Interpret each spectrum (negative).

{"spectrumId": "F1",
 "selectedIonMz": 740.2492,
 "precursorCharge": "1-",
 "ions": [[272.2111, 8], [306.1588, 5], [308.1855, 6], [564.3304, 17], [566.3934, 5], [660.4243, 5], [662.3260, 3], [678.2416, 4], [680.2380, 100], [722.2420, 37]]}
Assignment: Candidate ion formulas, none certain: C38H45BrF2N3O5-, score 0.86; C36H42N3O12S-, score 0.14. Top candidate: [M-H]- of C38H46BrF2N3O5. Under C38H45BrF2N3O5-: peaks explained: 722.2420 C38H43BrF2N3O4-, 680.2380 C37H44BrFNO5-, 564.3304 C35H44F2NO3-, 308.1855 C17H26NO4-. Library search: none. Eluted at 56.2 min. CE 35.

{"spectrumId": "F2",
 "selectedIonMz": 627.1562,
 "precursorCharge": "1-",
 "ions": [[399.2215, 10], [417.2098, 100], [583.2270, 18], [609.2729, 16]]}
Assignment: Ion formula probably C27H31O17-. This ion alone may not settle the call. Some main peaks are unassigned, so the spectrum may be mixed. Eluted at 49.5 min. CE 35.

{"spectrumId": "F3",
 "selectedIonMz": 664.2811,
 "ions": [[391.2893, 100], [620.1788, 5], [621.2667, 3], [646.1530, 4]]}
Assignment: Candidate ion formulas, none certain: C29H46NO16-, score 0.79. Top candidate: [M-H]- of C29H47NO16. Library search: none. Eluted at 55.8 min. CE 35.

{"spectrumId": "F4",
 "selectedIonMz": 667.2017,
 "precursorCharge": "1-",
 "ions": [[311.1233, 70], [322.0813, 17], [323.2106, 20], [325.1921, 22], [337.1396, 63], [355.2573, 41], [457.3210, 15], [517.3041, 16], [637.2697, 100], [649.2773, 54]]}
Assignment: Ion formula probably C34H35O14-. A better scan would help confirm this. Some main peaks are unassigned, so the spectrum may be mixed. Eluted at 54.4 min. CE 35.

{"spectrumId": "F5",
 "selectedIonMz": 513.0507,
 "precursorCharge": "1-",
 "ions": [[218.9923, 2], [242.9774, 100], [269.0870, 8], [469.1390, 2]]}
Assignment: Candidate ion formulas, none certain: C20H17O16-, score 0.57. Top candidate: [M-H]- of C20H18O16. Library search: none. Eluted at 50.2 min. CE 35.

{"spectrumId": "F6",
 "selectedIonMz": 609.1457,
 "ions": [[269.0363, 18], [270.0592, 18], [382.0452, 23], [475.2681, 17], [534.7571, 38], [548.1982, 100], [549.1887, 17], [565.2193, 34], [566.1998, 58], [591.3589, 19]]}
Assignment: The ion is C27H29O16-. Some main peaks are unassigned, so the spectrum may be mixed. Eluted at 49.5 min. CE 35.

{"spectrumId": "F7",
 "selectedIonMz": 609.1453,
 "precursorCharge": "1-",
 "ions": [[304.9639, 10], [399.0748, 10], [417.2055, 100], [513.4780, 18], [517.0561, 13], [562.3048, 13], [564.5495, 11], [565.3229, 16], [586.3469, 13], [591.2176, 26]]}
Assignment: Ion formula probably C27H29O16-. Some main peaks are unassigned, so the spectrum may be mixed. Eluted at 58.9 min. CE 35.

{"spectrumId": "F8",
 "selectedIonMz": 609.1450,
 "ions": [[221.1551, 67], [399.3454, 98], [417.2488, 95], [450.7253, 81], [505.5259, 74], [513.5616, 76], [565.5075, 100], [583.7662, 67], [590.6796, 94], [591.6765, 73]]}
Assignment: Ion formula probably C27H29O16-. Some main peaks are unassigned, so the spectrum may be mixed. Eluted at 58.2 min. CE 35.

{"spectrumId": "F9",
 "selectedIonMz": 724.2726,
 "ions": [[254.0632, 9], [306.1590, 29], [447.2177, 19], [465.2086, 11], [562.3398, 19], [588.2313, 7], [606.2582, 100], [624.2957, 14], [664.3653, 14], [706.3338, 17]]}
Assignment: Candidate ion formulas, none certain: C37H46N3O8S2-, score 0.11. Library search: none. Eluted at 57.3 min. CE 35.

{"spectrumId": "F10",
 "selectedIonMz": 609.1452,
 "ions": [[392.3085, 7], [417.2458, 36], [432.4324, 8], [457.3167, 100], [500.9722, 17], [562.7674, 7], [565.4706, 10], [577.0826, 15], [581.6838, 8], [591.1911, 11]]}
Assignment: Ion formula probably C27H29O16-. Some main peaks are unassigned, so the spectrum may be mixed. Eluted at 56.2 min. CE 35.

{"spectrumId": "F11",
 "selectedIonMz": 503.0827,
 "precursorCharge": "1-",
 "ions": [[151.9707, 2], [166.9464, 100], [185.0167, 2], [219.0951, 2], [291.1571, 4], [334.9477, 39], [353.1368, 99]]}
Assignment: Ion formula probably C23H19O13-. This ion alone may not settle the call. Some main peaks are unassigned, so the spectrum may be mixed. Eluted at 50.2 min. CE 35.

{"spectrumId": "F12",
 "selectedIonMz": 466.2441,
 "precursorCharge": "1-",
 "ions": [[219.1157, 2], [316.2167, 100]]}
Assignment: The ion is C24H36NO8-. A better scan would help confirm this. Some main peaks are unassigned, so the spectrum may be mixed. Eluted at 59.1 min. CE 35.

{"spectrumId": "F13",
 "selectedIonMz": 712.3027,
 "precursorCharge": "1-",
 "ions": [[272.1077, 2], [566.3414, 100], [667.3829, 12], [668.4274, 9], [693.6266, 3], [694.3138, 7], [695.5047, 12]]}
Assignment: Candidate ion formulas, none certain: C41H47NO8P-, score 0.16. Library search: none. Eluted at 52.4 min. CE 35.

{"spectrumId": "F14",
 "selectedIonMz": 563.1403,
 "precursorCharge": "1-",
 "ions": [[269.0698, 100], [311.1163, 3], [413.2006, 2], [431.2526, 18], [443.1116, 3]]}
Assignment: Ion formula probably C26H27O14-. This ion alone may not settle the call. Some main peaks are unassigned, so the spectrum may be mixed. The spectrum may be mixed. Eluted at 55.4 min. CE 35.

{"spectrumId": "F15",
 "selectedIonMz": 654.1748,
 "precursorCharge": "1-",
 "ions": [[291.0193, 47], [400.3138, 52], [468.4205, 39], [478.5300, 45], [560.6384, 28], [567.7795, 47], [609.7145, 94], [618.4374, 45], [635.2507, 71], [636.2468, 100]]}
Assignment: Ion formula probably C29H33O17-. What was isolated is the M+1 isotope of that ion. Eluted at 49.9 min. CE 35.

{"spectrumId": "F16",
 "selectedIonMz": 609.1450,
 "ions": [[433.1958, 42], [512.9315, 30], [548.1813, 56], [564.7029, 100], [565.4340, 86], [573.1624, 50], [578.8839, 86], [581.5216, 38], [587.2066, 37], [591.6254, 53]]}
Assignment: Ion formula probably C27H29O16-. A better scan would help confirm this. Some main peaks are unassigned, so the spectrum may be mixed. Eluted at 59.7 min. CE 35.

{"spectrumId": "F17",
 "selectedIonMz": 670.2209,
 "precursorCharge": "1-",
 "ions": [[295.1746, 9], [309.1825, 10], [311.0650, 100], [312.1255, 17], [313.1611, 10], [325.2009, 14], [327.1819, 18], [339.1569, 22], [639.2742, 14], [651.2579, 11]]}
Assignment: Ion formula probably C34H37O14-. What was isolated is the M+1 isotope of that ion. Eluted at 51.3 min. CE 35.

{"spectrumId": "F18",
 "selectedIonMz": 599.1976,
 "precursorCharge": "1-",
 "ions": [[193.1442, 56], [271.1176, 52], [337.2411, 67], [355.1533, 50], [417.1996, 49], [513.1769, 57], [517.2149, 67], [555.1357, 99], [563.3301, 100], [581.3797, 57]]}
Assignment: Ion formula probably C27H35O15-. Eluted at 52.9 min. CE 35.

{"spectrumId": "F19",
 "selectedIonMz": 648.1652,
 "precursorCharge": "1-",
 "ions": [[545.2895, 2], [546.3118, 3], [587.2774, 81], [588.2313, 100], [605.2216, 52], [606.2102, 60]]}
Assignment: The ion is C30H31O16-. What was isolated is the M+1 isotope of that ion. Eluted at 49.4 min. CE 35.

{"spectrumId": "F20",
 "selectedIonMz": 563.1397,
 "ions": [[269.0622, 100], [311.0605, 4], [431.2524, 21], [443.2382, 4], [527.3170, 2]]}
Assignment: Ion formula probably C26H27O14-. This ion alone may not settle the call. The spectrum may be mixed. Eluted at 53.0 min. CE 35.

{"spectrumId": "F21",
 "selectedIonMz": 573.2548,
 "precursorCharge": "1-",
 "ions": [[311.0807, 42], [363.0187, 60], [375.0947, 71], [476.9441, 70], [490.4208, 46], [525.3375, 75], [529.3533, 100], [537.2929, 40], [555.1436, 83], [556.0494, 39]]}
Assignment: Ion formula probably C27H41O13-. Some main peaks are unassigned, so the spectrum may be mixed. Eluted at 53.1 min. CE 35.

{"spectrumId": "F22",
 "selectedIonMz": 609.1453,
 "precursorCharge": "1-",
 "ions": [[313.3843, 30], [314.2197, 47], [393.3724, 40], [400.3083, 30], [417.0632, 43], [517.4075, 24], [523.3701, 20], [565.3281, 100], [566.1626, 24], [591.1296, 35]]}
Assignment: Ion formula probably C27H29O16-. Some main peaks are unassigned, so the spectrum may be mixed. Eluted at 52.3 min. CE 35.

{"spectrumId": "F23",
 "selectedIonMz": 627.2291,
 "ions": [[399.2167, 9, "C24H31O5-"], [417.2083, 100, "C27H29O4-"], [583.2150, 8], [609.2425, 15]]}
Assignment: Ion formula probably C29H39O15-. A better scan would help confirm this. Confidence 0.70. The spectrum may be mixed. Eluted at 49.5 min. CE 35.

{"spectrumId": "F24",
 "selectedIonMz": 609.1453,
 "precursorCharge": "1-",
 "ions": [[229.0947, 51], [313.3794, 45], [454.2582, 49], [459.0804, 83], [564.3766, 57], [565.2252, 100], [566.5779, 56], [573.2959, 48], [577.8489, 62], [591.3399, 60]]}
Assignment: Ion formula probably C27H29O16-. Some main peaks are unassigned, so the spectrum may be mixed. Eluted at 51.4 min. CE 35.

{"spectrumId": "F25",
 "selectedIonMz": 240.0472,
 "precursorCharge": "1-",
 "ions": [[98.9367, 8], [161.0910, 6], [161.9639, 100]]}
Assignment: Likely inorganic or metal-containing ion. Confidence 0.65. Eluted at 57.5 min. CE 35.

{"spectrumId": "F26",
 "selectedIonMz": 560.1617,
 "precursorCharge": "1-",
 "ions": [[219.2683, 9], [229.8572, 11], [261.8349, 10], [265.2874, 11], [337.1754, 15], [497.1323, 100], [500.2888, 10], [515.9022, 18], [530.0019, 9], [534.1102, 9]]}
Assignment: Candidate ion formulas, none certain: C23H30NO15-, score 0.39. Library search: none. Eluted at 50.8 min. CE 35.

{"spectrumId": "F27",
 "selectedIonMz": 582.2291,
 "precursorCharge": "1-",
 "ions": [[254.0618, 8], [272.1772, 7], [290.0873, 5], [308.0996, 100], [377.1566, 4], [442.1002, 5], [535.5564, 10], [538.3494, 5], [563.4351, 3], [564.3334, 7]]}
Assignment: Candidate ion formulas, none certain: C26H36N3O12-, score 0.09. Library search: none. Eluted at 54.7 min. CE 35.

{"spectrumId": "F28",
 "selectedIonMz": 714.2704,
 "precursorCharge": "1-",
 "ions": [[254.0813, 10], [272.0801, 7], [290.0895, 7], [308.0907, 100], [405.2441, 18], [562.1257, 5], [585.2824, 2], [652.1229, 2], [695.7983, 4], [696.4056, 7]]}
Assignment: No formula scored well. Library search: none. Eluted at 55.3 min. CE 35.

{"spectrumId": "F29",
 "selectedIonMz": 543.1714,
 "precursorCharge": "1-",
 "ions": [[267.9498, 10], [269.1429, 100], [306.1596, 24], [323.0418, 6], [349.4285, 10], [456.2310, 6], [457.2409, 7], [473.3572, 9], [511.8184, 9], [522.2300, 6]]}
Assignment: Ion formula probably C24H31O14-. This ion alone may not settle the call. Some main peaks are unassigned, so the spectrum may be mixed. Eluted at 50.7 min. CE 35.

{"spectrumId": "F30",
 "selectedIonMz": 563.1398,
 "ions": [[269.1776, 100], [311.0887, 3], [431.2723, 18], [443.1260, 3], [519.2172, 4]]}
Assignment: Ion formula probably C26H27O14-. This ion alone may not settle the call. The spectrum may be mixed. Eluted at 57.4 min. CE 35.

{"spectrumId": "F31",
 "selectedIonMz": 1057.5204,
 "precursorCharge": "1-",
 "ions": [[523.5298, 23], [595.3881, 5], [701.5159, 100, "C46H69O5-"], [745.4255, 20, "C34H65O17-"], [757.3557, 11], [907.4625, 7], [1039.3865, 3]]}
Assignment: Ion formula probably C52H81O22-. Confidence 0.55. Eluted at 55.3 min. CE 35.
Possible structures for C52H82O22 [M-H]- (probability): CC1(C)CCC2(C(=O)OC3OC(CO)C(O)C(O)C3O)CCC3(C)C(=CCC4C5(C)CCC(OC6OC(C(=O)O)C(OC7OC(CO)C(O)C7O)C(OC7OC(CO)C(O)C7O)C6O)C(C)(C)C5CCC43C)C2C1: 22%; CC1(C)CCC2(C(=O)OC3OC(CO)C(O)C(O)C3O)CCC3(C)C(=CCC4C5(C)CCC(OC6OC(C(=O)O)C(OC7OCC(O)C(O)C7O)C(O)C6OC6OCC(O)C(O)C6O)C(C)(C)C5CCC43C)C2C1: 4%; none of these: 74%

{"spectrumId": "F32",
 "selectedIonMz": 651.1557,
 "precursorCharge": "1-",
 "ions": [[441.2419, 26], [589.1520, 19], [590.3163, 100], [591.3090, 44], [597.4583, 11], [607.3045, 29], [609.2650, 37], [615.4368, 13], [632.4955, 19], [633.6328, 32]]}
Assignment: Ion formula probably C29H31O17-. Some main peaks are unassigned, so the spectrum may be mixed. Eluted at 49.4 min. CE 35.

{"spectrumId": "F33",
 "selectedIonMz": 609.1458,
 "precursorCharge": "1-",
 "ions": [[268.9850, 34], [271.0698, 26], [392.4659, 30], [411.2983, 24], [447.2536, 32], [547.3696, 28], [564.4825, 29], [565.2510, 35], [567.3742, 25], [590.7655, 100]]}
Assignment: Ion formula probably C27H29O16-. Some main peaks are unassigned, so the spectrum may be mixed. Eluted at 56.9 min. CE 35.

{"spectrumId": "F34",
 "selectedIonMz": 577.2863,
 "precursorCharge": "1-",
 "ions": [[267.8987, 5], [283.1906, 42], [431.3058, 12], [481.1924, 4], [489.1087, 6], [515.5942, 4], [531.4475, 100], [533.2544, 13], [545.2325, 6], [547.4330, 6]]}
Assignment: Ion formula probably C27H45O13-. Some main peaks are unassigned, so the spectrum may be mixed. Eluted at 52.5 min. CE 35.

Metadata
Listed for the study as a whole: Petroselinum crispum, blank sample
Mass spectrometer: LTQ-FT (Thermo Fisher Scientific)
Sample metadata: cultivar: Paramount; organism: Petroselinum crispum; tissue: root; treatment: cultivation shelf grown, 34S labeled
Title: LC-MS analysis of parsley
Repository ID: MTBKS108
